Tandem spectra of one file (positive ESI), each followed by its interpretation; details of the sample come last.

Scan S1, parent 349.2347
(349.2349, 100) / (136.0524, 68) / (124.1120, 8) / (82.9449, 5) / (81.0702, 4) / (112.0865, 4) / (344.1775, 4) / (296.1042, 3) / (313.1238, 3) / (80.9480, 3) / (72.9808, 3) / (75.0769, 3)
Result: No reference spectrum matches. No confident formula. By mass alone: 124.1120 C8H14N+, 112.0865 C5H10N3+, 81.0702 C6H9+. RT 6.2 min.

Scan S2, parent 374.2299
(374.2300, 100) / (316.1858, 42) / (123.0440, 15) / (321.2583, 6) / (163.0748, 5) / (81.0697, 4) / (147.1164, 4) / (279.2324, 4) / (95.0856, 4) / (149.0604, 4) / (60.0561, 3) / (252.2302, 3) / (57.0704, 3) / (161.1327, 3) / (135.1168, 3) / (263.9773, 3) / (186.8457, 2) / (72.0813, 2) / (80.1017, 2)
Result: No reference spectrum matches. No confident formula. By mass alone: 147.1164 C11H15+, 123.0440 C7H7O2+, 95.0856 C7H11+, 81.0697 C6H9+, 57.0704 C4H9+. RT 6.2 min.

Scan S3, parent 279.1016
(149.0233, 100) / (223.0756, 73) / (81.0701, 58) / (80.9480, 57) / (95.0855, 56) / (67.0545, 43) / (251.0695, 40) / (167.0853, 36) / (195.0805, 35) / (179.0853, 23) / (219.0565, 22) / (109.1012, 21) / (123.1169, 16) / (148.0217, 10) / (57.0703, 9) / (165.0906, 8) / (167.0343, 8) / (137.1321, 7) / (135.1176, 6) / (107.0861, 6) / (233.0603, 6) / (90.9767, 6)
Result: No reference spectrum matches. Formula candidates: C18H15O3+ 0.74. Assuming C18H15O3+: peaks explained: 223.0756 C15H11O2+, 149.0233 C8H5O3+, 81.0701 C6H9+, 67.0545 C5H7+. Precursor loses C2H4 to 251.0695. RT 6.2 min.

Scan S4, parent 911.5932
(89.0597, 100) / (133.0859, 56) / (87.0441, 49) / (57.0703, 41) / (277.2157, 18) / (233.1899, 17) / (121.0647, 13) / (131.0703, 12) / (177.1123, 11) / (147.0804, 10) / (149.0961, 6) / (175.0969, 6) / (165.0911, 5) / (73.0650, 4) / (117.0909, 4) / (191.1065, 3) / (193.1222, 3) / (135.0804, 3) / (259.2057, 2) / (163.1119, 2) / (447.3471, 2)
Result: [M+H]+ of C46H86O17; a weak lead is CC(C)(C)CC(C)(C)c1ccc(OCCOCCOCCOCCOCCOCCOCCOCCOCCOCCOCCOCCOCCOCCOCCOCCO)cc1 or something close to it. Confidence 0.50. RT 6.3 min.
Structure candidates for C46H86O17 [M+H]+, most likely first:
- CCCCCCCCc1ccc(OCCOCCOCCOCCOCCOCCOCCOCCOCCOCCOCCOCCOCCOCCOCCOCCO)cc1, p=13%
- CC(C)(C)CC(C)(C)c1ccc(OCCOCCOCCOCCOCCOCCOCCOCCOCCOCCOCCOCCOCCOCCOCCOCCO)cc1, p=13%
- none of these, p=74%

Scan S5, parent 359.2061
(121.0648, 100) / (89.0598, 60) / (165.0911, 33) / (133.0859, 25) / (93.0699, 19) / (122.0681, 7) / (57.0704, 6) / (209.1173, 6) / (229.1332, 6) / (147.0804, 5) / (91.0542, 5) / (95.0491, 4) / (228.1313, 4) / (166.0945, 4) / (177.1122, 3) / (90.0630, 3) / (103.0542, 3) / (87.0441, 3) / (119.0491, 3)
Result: Tentatively OCCOCCOCCOCCOCCOCCOc1ccccc1 (C18H30O7, [M+H]+). Likely class: Phenol ethers. Confidence 0.67. RT 6.4 min.
Structure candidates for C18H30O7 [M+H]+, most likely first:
- OCCOCCOCCOCCOCCOCCOc1ccccc1, p=67%
- none of these, p=33%

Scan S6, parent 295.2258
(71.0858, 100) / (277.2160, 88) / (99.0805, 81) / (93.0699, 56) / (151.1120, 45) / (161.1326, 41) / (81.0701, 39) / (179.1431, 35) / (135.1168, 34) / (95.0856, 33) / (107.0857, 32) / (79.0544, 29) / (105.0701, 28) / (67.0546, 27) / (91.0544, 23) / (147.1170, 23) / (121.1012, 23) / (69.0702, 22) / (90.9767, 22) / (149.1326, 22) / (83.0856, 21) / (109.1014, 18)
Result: Likely formula C18H30O3 ([M+H]+, ion C18H31O3+). Likely class: Fatty Acyls. Confidence 0.96. RT 6.5 min.

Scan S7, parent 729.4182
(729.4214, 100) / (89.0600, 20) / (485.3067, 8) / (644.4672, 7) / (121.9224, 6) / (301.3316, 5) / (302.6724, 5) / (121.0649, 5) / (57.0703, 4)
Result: Best ion formula, uncertain: C36H66KO12+. Another ion of the same compound would help confirm this. RT 6.5 min.

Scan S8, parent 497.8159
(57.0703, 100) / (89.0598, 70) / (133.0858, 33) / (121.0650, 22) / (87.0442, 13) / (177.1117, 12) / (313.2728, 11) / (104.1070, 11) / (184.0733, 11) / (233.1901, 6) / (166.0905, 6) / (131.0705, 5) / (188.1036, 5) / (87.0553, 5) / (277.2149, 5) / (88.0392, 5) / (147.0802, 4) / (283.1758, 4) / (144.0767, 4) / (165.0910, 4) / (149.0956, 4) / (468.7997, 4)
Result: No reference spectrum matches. No confident formula. By mass alone: 133.0858 C6H13O3+, 121.0650 C8H9O+, 89.0598 C4H9O2+, 87.0442 C4H7O2+, 57.0703 C4H9+. Possible markers: 133.0858 (polyethylene glycol unit), 89.0598 (polyethylene glycol unit). RT 6.5 min.

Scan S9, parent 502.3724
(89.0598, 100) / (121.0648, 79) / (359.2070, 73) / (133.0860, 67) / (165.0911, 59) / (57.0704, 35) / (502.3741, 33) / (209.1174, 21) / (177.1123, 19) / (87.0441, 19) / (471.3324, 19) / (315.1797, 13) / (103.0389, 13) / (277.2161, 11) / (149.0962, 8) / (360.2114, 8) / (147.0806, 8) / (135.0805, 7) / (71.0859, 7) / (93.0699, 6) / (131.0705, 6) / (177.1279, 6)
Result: [M+NH4]+ of C27H48O7; a weak lead is CCCCCCCCCc1ccc(OCCOCCOCCOCCOCCOCCO)cc1 or something close to it. Likely class: Benzene and substituted derivatives. Confidence 0.51. RT 6.5 min.
Structure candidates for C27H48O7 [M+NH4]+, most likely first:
- CCCCCCC(C)(C)c1ccc(OCCOCCOCCOCCOCCOCCO)cc1, p=21%
- CCCCCCCCCc1ccc(OCCOCCOCCOCCOCCOCCO)cc1, p=14%
- none of these, p=65%

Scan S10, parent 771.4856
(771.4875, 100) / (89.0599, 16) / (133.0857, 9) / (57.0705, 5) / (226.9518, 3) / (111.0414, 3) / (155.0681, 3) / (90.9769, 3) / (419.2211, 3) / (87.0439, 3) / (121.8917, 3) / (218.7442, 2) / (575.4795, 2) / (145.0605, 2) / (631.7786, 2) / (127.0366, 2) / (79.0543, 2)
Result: [M+Na]+ of C39H72O13; a weak lead is CCCCCCCCCc1ccc(OCCOCCOCCOCCOCCOCCOCCOCCOCCOCCOCCOCCO)cc1 or something close to it. Another ion of the same compound would help confirm this. Confidence 0.52. RT 6.6 min.

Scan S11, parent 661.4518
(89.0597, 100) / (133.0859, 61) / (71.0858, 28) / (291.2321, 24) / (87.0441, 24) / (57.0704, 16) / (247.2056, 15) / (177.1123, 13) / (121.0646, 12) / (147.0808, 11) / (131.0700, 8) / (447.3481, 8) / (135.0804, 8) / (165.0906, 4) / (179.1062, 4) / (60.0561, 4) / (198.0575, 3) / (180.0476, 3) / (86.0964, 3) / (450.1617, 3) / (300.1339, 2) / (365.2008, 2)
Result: [M+H]+ of C35H64O11; a weak lead is CCCCCCCCCc1ccc(OCCOCCOCCOCCOCCOCCOCCOCCOCCOCCO)cc1 or something close to it. Likely class: Phenol ethers. Confidence 0.52. RT 6.7 min.
Structure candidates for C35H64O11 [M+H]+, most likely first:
- CCCCCCCCCc1ccc(OCCOCCOCCOCCOCCOCCOCCOCCOCCOCCO)cc1, p=33%
- CC(C)CC(C)CC(C)c1ccc(OCCOCCOCCOCCOCCOCCOCCOCCOCCOCCO)cc1, p=8%
- CC(C)C(C)CC(C)(C)c1ccc(OCCOCCOCCOCCOCCOCCOCCOCCOCCOCCO)cc1, p=6%
- CCCCCCC(C)(C)c1ccc(OCCOCCOCCOCCOCCOCCOCCOCCOCCOCCO)cc1, p=4%
- CCCCCCCCCc1ccccc1OCCOCCOCCOCCOCCOCCOCCOCCOCCOCCO, p=3%
- none of these, p=46%

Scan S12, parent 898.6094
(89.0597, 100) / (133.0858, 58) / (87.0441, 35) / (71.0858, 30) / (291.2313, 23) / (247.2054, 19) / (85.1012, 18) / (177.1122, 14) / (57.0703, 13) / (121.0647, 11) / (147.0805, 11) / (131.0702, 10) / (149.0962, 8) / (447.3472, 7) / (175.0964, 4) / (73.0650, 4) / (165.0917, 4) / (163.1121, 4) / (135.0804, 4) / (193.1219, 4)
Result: Main product ions: 291.2313 C19H31O2+, 247.2054 C17H27O+, 133.0858 C6H13O3+, 89.0597 C4H9O2+, 87.0441 C4H7O2+, 71.0858 C5H11+. [M+NH4]+ of C45H84O16; a weak lead is CCCCCCCCCc1ccc(OCCOCCOCCOCCOCCOCCOCCOCCOCCOCCOCCOCCOCCOCCOCCO)cc1 or something close to it. Confidence 0.52. RT 6.7 min.
Structure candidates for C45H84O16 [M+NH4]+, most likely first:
- CCCCCCCCCc1ccc(OCCOCCOCCOCCOCCOCCOCCOCCOCCOCCOCCOCCOCCOCCOCCO)cc1, p=39%
- CCC(C)CCC(CC)c1ccc(OCCOCCOCCOCCOCCOCCOCCOCCOCCOCCOCCOCCOCCOCCOCCO)cc1, p=4%
- none of these, p=57%

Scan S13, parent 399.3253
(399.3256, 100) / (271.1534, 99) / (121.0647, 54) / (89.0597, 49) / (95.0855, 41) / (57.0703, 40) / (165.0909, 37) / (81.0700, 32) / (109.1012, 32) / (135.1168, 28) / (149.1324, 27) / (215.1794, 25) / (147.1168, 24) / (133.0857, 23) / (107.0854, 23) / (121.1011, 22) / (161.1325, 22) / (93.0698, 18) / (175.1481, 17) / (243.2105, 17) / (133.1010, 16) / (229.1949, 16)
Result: Fragment formulas: 121.0647 C8H9O+, 95.0855 C7H11+. The ion is C27H43O2+. Likely class: Steroids and steroid derivatives. Confidence 0.99. RT 6.7 min.

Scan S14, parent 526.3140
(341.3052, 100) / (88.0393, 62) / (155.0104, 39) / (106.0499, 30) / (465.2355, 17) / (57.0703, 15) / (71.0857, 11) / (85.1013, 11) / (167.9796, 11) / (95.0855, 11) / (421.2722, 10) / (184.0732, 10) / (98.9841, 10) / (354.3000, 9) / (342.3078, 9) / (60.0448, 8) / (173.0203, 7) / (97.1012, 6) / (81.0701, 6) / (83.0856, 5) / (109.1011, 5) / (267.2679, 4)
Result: A weak lead: LPS 18:0, C24H48NO9P, [M+H]+. Confidence 0.65. RT 6.8 min.

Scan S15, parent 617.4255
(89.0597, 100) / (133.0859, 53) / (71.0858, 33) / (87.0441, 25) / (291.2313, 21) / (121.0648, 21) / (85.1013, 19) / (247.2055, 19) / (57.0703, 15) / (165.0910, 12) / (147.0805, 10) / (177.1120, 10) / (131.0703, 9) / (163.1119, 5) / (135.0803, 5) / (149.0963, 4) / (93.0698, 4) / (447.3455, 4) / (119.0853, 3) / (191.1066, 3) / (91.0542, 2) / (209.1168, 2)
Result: Fragment formulas: 133.0859 C6H13O3+, 89.0597 C4H9O2+, 71.0858 C5H11+. [M+H]+ of C33H60O10, probably Nonoxynol-9, CCCCCCCCCc1ccc(OCCOCCOCCOCCOCCOCCOCCOCCOCCO)cc1. Likely class: Phenol ethers. Confidence 0.75. RT 6.8 min.
Structure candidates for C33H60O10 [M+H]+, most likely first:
- Nonoxynol-9, CCCCCCCCCc1ccc(OCCOCCOCCOCCOCCOCCOCCOCCOCCO)cc1, p=75%
- CCC(C)CC(C)(CC)c1ccc(OCCOCCOCCOCCOCCOCCOCCOCCOCCO)cc1, p=4%
- none of these, p=21%

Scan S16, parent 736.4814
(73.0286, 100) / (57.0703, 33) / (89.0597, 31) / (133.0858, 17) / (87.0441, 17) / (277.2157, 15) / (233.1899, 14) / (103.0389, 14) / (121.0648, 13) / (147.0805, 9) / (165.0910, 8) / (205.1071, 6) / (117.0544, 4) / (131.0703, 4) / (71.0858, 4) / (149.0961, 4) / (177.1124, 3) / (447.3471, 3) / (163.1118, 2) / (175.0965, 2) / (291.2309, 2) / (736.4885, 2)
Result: Likely formula C37H66O13 ([M+NH4]+, ion C37H70NO13+). Likely class: Benzene and substituted derivatives. Confidence 0.81. RT 6.8 min.
Structure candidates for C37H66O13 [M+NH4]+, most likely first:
- CC(C)(C)CC(C)(C)c1ccc(OCCOCCOCCOCCOCCOCCOCCOCCOCCOCCOCCOC=O)cc1 (in silico), p=13%
- CCCCCCCCc1ccc(OCCOCCOCCOCCOCCOCCOCCOCCOCCOCCOCC(=O)OC)cc1, p=3%
- none of these, p=84%

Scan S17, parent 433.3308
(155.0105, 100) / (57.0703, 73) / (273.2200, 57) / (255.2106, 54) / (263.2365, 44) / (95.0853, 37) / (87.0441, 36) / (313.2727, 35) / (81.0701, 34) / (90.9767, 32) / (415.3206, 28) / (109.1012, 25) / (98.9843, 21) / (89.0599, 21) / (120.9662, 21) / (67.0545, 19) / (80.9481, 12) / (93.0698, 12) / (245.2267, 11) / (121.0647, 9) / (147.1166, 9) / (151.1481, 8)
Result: Peaks explained: 273.2200 C19H29O+, 263.2365 C18H31O+, 255.2106 C19H27+, 95.0853 C7H11+, 87.0441 C4H7O2+, 57.0703 C4H9+. Best ion formula, uncertain: C27H45O4+. Confidence 0.56. RT 6.8 min.
Structure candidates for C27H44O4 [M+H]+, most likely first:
- Barbourgenin, CC1C2C(CC3C4CCC5CC(O)CCC5(C)C4CCC32C)OC12CCC(CO)CO2, p=6%
- CC1COC(C2(O)OC3CC4C5CCC6CC(O)CCC6(C)C5CCC4(C)C3C2C)C1, p=4%
- none of these, p=90%

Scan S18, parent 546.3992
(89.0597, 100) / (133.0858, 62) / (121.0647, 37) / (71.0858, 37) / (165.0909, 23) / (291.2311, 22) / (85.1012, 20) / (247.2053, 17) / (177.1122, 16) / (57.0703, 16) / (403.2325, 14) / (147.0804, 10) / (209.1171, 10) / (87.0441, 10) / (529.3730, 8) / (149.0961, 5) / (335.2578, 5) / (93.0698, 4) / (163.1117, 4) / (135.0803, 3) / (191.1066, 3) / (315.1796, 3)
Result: [M+NH4]+ of C29H52O8; a weak lead is CCCCCCCCCc1ccc(OCCOCCOCCOCCOCCOCCOCCO)cc1 or something close to it. Likely class: Benzene and substituted derivatives. Confidence 0.52. RT 6.8 min.
Structure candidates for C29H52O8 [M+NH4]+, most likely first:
- CCCCCCCCCc1ccc(OCCOCCOCCOCCOCCOCCOCCO)cc1, p=22%
- CCCCCCC(C)(C)c1ccc(OCCOCCOCCOCCOCCOCCOCCO)cc1, p=18%
- none of these, p=60%

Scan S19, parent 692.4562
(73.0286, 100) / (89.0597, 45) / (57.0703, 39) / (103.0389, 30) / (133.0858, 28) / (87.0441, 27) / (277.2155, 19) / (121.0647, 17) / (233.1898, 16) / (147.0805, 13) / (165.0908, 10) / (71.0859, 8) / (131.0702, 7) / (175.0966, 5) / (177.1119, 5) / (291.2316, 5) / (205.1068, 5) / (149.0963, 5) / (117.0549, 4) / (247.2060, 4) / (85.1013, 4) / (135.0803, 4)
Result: Likely formula C35H62O12 ([M+NH4]+, ion C35H66NO12+). Likely class: Benzene and substituted derivatives. Confidence 0.90. RT 6.8 min.
Structure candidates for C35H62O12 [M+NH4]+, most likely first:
- CC(C)(C)CC(C)(C)c1ccc(OCCOCCOCCOCCOCCOCCOCCOCCOCCOCCOC=O)cc1 (in silico), p=15%
- none of these, p=85%

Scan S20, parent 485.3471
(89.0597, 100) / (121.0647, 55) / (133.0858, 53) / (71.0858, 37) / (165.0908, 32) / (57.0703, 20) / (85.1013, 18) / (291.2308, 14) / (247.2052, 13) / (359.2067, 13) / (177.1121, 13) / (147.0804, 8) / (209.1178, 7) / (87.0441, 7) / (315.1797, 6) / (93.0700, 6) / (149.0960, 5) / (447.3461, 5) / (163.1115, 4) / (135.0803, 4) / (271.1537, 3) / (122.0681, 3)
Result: [M+H]+ of C27H48O7; a weak lead is CCCCCCCCCc1ccc(OCCOCCOCCOCCOCCOCCO)cc1 or something close to it. Likely class: Phenol ethers. Confidence 0.53. RT 6.8 min.
Structure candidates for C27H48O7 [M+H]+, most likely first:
- CCCCCCCCCc1ccc(OCCOCCOCCOCCOCCOCCO)cc1, p=32%
- CCCCCCC(C)(C)c1ccc(OCCOCCOCCOCCOCCOCCO)cc1, p=12%
- CCC(C)CCC(CC)c1ccc(OCCOCCOCCOCCOCCOCCO)cc1, p=4%
- none of these, p=52%

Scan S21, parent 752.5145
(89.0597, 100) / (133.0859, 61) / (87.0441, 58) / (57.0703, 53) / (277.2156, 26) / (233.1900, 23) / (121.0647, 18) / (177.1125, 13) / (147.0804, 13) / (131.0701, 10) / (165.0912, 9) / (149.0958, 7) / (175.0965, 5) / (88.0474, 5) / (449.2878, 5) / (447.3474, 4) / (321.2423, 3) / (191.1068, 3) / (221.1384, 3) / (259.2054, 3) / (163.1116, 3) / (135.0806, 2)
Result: [M+NH4]+ of C38H70O13, probably CC(C)(C)CC(C)(C)c1ccc(OCCOCCOCCOCCOCCOCCOCCOCCOCCOCCOCCOCCO)cc1. Likely class: Benzene and substituted derivatives. Confidence 0.75. RT 6.8 min.
Structure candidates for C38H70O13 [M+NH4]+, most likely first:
- CC(C)(C)CC(C)(C)c1ccc(OCCOCCOCCOCCOCCOCCOCCOCCOCCOCCOCCOCCO)cc1, p=75%
- CCCCCCCCc1ccc(OCCOCCOCCOCCOCCOCCOCCOCCOCCOCCOCCOCCO)cc1, p=4%
- none of these, p=21%

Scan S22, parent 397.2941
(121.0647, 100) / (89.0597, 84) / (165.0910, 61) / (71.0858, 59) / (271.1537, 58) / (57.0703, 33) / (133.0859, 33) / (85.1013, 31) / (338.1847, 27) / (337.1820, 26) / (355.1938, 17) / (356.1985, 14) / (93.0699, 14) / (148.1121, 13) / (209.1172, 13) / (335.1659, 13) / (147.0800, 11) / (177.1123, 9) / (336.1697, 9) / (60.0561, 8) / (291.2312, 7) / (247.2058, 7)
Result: [M+H]+ of C23H40O5; a weak lead is nonoxynol 4, CCCCCCCCCc1ccc(OCCOCCOCCOCCO)cc1 or something close to it. Confidence 0.51. RT 6.8 min.
Structure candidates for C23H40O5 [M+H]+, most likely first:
- CCCCCCC(C)(C)c1ccc(OCCOCCOCCOCCO)cc1, p=17%
- nonoxynol 4, CCCCCCCCCc1ccc(OCCOCCOCCOCCO)cc1, p=15%
- none of these, p=68%

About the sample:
Organism: Homo sapiens
Acquired on: Q Exactive
Material: stool
Treatment: stored in buffer
Method: C18 RP UHPLC positive, Q Exactive
Study: Neurogerm Core buffer-stored samples.
Tags: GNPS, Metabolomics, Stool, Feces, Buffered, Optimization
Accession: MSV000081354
